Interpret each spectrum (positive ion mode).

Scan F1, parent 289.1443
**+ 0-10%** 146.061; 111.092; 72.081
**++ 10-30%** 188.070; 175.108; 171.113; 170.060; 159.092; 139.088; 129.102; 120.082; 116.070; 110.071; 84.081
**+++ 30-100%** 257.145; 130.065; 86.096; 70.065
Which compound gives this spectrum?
By mass alone: 130.065 C9H8N+, 129.102 C6H13N2O+, 111.092 C6H11N2+, 86.096 C5H12N+, 84.081 C5H10N+, 72.081 C4H10N+, 70.065 C4H8N+. Possible markers: 130.065 (indole methylene), 86.096 (leucine or isoleucine immonium), 84.081 (lysine or pipecolate immonium). No formula scored well. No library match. RT = 1.5 min

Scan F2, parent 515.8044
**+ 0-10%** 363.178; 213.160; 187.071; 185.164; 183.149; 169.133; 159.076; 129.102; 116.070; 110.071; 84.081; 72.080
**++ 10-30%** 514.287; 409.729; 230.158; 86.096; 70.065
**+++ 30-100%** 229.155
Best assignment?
By mass alone: 86.096 C5H12N+, 72.080 C4H10N+, 70.065 C4H8N+. Possible markers: 70.065 (proline immonium). No formula scored well. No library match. RT = 4.4 min

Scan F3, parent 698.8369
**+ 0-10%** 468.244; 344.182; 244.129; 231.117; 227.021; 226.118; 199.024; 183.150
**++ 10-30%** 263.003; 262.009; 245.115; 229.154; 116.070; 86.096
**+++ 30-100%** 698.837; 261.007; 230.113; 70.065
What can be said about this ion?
By mass alone: 116.070 C5H10NO2+, 86.096 C5H12N+, 70.065 C4H8N+. Possible markers: 70.065 (proline immonium). No formula scored well. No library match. RT = 6.9 min

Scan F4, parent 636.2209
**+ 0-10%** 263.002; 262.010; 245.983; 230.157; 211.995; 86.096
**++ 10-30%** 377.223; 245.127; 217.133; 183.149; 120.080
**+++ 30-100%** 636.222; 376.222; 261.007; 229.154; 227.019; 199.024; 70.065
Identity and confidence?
By mass alone: 86.096 C5H12N+, 70.065 C4H8N+. Possible markers: 70.065 (proline immonium). No formula scored well. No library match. RT = 7.8 min

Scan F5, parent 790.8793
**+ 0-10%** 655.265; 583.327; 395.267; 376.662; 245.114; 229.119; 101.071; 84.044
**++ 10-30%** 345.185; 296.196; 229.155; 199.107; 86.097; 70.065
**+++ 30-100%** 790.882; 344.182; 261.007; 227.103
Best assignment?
By mass alone: 101.071 C4H9N2O+, 86.097 C5H12N+, 84.044 C4H6NO+, 70.065 C4H8N+. Possible markers: 70.065 (proline immonium). No formula scored well. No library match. RT = 8.9 min

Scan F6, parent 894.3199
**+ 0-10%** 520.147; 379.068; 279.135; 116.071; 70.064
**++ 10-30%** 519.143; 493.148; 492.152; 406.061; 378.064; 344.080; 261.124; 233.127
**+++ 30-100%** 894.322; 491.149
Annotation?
By mass alone: 116.071 C5H10NO2+, 70.064 C4H8N+. No formula scored well. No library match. RT = 11.0 min

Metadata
Species: Burkholderia
MS platform: impact
Medium: LB
Extract: solid-phase extraction
Time: 24 h
Treatment: untreated control
Strain: Burkholderia cenocepacia J2315
Project: Burkholderia trimethoprim LB
